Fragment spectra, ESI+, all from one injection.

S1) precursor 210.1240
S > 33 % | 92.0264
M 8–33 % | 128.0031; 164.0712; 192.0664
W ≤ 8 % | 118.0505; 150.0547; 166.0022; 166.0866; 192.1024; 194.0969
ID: Tentative formulas, best first: C10H16N3O2+ (score 0.18, explains 47%). tR 4.5 min.

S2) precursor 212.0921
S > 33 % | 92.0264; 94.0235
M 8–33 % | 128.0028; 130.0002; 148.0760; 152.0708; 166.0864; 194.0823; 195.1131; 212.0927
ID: Ion formula probably C10H14NO4+. The call may need more than this one scan. Estimated probability 0.83. tR 4.5 min.
Peak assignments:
- m/z 212.0927 C10H14NO4+ precursor
- m/z 194.0823 C10H12NO3+ (loss of H2O)
- m/z 166.0864 C9H12NO2+ (loss of CH2O2)
- m/z 152.0708 C8H10NO2+ (loss of C2H4O2)
- m/z 148.0760 C9H10NO+ (loss of CH2O2 + H2O)
- m/z 92.0264 C6H4O+•

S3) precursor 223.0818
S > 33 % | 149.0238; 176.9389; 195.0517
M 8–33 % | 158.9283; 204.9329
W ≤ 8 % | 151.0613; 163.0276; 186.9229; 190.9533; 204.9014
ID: Likely inorganic or metal-containing ion. This scan alone may not settle the call. Estimated probability 0.78. tR 4.6 min.

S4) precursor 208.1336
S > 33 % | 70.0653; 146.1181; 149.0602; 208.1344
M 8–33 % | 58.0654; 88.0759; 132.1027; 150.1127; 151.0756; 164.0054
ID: Ion formula C12H18NO2+; adduct and structure open. Estimated probability 0.97. tR 4.6 min.
Peak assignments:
- m/z 208.1344 C12H18NO2+ precursor
- m/z 151.0756 C9H11O2+ (loss of C3H7N)
- m/z 149.0602 C9H9O2+ (loss of C3H9N)
- m/z 132.1027 C6H14NO2+ (loss of C6H4)
- m/z 88.0759 C4H10NO+
- m/z 70.0653 C4H8N+
- m/z 58.0654 C3H8N+

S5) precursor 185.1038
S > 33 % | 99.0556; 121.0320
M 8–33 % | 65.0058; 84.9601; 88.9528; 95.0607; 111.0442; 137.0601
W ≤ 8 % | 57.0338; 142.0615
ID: Ion formula probably C7H13N4O2+. tR 4.8 min.

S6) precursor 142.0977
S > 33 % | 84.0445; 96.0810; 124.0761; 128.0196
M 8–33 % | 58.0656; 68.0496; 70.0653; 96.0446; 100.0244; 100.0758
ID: Likely formula C6H11N3O ([M+H]+, ion C6H12N3O+). tR 5.2 min.

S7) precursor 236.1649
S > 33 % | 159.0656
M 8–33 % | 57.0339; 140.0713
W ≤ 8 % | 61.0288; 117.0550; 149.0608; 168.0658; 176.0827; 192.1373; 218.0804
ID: By mass alone: 140.0713 C7H10NO2+, 57.0339 C3H5O+. tR 5.2 min.

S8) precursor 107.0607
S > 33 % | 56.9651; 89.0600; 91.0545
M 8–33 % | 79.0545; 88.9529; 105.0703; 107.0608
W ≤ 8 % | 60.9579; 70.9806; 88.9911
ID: By mass alone: 79.0545 C6H7+. tR 5.3 min.

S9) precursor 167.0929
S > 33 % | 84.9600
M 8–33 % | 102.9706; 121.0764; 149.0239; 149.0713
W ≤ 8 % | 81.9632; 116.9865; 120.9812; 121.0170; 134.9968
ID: Ion formula probably C7H11N4O+. Some main peaks are unassigned, so the spectrum may be mixed. tR 6.1 min.

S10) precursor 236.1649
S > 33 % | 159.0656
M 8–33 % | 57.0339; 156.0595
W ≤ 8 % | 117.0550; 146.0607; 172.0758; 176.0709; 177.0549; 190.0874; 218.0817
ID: By mass alone: 57.0339 C3H5O+. tR 6.3 min.

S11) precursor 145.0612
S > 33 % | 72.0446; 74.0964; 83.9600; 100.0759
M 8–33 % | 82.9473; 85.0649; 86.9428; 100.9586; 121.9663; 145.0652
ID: Ion formula probably C5H9N2O3+. The call may need more than this one scan. Some main peaks are unassigned, so the spectrum may be mixed. tR 6.8 min.

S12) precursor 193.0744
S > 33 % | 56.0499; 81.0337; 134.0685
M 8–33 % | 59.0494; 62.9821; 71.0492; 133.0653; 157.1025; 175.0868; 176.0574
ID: By mass alone: 71.0492 C4H7O+, 59.0494 C3H7O+, 56.0499 C3H6N+. tR 7.2 min.

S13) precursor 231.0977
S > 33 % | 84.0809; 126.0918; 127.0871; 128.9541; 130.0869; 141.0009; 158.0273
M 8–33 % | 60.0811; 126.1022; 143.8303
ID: Ion formula C9H15N2O5+; adduct and structure open. This scan alone may not settle the call. Estimated probability 0.93. tR 7.2 min.
Peak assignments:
- m/z 130.0869 C6H12NO2+
- m/z 127.0871 C6H11N2O+
- m/z 126.0918 C7H12NO+
- m/z 84.0809 C5H10N+
- m/z 60.0811 C3H10N+

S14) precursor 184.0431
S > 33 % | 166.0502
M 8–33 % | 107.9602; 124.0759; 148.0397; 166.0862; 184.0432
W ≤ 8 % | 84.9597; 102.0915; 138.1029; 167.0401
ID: By mass alone: 124.0759 C7H10NO+. tR 7.4 min.

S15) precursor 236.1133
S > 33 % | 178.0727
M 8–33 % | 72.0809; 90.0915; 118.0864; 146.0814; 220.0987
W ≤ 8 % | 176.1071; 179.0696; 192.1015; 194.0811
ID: By mass alone: 146.0814 C6H12NO3+, 118.0864 C5H12NO2+, 90.0915 C4H12NO+, 72.0809 C4H10N+. tR 7.4 min.

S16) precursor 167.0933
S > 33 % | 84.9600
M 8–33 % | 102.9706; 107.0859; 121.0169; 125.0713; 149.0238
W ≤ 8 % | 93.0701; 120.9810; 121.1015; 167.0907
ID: Ion formula probably C7H11N4O+. Some main peaks are unassigned, so the spectrum may be mixed. tR 7.7 min.

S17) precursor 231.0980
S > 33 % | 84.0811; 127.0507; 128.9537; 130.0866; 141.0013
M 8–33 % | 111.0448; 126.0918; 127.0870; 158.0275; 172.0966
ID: Ion formula C9H15N2O5+; adduct and structure open. This scan alone may not settle the call. Estimated probability 0.95. tR 7.8 min.
Peak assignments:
- m/z 172.0966 C8H14NO3+ (loss of CHNO2)
- m/z 130.0866 C6H12NO2+
- m/z 127.0870 C6H11N2O+
- m/z 127.0507 C5H7N2O2+
- m/z 126.0918 C7H12NO+
- m/z 111.0448 C6H7O2+
- m/z 84.0811 C5H10N+

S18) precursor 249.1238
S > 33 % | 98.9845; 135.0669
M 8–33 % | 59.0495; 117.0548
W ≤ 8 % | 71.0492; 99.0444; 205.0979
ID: By mass alone: 117.0548 C5H9O3+, 99.0444 C5H7O2+, 59.0495 C3H7O+. tR 7.9 min.

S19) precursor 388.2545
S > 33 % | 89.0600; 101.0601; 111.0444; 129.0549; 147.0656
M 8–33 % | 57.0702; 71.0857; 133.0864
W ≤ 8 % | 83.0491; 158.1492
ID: Probably not a sample metabolite as such: magnesium adduct ion, MgC18H38NO6+. Estimated probability 0.58. tR 8.2 min.

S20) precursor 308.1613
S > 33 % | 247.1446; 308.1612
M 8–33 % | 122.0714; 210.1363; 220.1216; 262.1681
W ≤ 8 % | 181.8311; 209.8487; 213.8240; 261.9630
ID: Tentative formulas, best first: C15H22N3O4+ (score 0.88, explains 72%). The first would be C15H21N3O4 as [M+H]+. If C15H22N3O4+: main product ions: 247.1446 C14H19N2O2+, 122.0714 C6H8N3+. tR 8.4 min.

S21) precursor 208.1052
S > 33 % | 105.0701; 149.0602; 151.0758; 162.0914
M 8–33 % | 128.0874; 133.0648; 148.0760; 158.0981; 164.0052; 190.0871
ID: No annotation. tR 8.6 min.

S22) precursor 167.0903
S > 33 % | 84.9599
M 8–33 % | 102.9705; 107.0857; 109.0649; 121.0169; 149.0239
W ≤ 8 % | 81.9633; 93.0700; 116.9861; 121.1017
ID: By mass alone: 121.1017 C9H13+, 107.0857 C8H11+, 93.0700 C7H9+. tR 8.6 min.

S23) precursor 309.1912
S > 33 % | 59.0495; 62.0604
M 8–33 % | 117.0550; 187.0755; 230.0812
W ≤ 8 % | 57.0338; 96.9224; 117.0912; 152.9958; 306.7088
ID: Ion formula probably C14H29O7+. This scan alone may not settle the call. Estimated probability 0.90. tR 10.2 min.
Peak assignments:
- m/z 117.0912 C6H13O2+
- m/z 117.0550 C5H9O3+
- m/z 59.0495 C3H7O+
- m/z 57.0338 C3H5O+

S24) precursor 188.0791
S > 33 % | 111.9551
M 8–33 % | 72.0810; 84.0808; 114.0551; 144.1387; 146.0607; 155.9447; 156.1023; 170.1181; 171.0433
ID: By mass alone: 114.0551 C5H8NO2+, 84.0808 C5H10N+, 72.0810 C4H10N+. tR 10.2 min.

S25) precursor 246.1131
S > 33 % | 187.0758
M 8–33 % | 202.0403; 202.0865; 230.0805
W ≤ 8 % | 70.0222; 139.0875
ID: Ion formula probably C14H16NO3+. Estimated probability 0.81. tR 10.3 min.
Peak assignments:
- m/z 202.0865 C12H12NO2+ (loss of C2H4O)
- m/z 187.0758 C12H11O2+ (loss of C2H5NO)

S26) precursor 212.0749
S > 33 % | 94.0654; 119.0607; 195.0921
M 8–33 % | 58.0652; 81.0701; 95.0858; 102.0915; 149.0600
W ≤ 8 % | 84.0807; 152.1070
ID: By mass alone: 95.0858 C7H11+, 94.0654 C6H8N+, 84.0807 C5H10N+, 81.0701 C6H9+, 58.0652 C3H8N+. tR 10.5 min.

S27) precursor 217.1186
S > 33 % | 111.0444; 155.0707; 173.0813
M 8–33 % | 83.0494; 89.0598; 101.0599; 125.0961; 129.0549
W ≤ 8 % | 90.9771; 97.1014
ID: By mass alone: 173.0813 C8H13O4+, 155.0707 C8H11O3+, 129.0549 C6H9O3+, 125.0961 C8H13O+, 111.0444 C6H7O2+, 101.0599 C5H9O2+, 97.1014 C7H13+, 89.0598 C4H9O2+, 83.0494 C5H7O+. tR 10.6 min.

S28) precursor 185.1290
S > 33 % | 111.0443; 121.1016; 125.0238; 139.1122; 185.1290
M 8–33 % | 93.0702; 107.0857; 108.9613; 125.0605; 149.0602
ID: Ion formula probably C9H17N2O2+. The call may need more than this one scan. tR 10.6 min.

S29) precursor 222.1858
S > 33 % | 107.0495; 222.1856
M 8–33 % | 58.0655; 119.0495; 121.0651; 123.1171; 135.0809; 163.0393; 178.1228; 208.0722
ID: Tentatively Tapentadol, CCC(c1cccc(O)c1)C(C)CN(C)C (C14H23NO, [M+H]+). Class: Benzene and substituted derivatives. Estimated probability 0.57. tR 10.7 min.
Peak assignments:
- m/z 222.1856 C14H24NO+ precursor
- m/z 178.1228 C11H16NO+ (loss of C3H8)
- m/z 135.0809 C9H11O+ (loss of C5H13N)
- m/z 123.1171 C9H15+ (loss of C5H9NO)
- m/z 121.0651 C8H9O+
- m/z 119.0495 C8H7O+
- m/z 107.0495 C7H7O+
- m/z 58.0655 C3H8N+
Ranked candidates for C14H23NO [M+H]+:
- Tapentadol, CCC(c1cccc(O)c1)C(C)CN(C)C: 57%
- not listed: 43%

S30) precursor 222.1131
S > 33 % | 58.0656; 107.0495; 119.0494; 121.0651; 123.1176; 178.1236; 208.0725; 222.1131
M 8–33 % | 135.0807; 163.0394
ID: Ion formula C12H16NO3+; adduct and structure open. Estimated probability 0.99. tR 10.7 min.
Peak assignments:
- m/z 222.1131 C12H16NO3+ precursor
- m/z 178.1236 C11H16NO+ (loss of CO2)
- m/z 163.0394 C9H7O3+ (loss of C3H9N)
- m/z 135.0807 C9H11O+ (loss of C3H5NO2)
- m/z 123.1176 C9H15+ (loss of C3HNO3)
- m/z 121.0651 C8H9O+
- m/z 119.0494 C8H7O+
- m/z 107.0495 C7H7O+
- m/z 58.0656 C3H8N+

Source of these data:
Instrument: Q Exactive
Preparation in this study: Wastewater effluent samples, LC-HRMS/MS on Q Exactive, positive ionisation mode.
This injection: method: positive mode LC-MS/MS Q Exactive; material: wastewater effluent
Title: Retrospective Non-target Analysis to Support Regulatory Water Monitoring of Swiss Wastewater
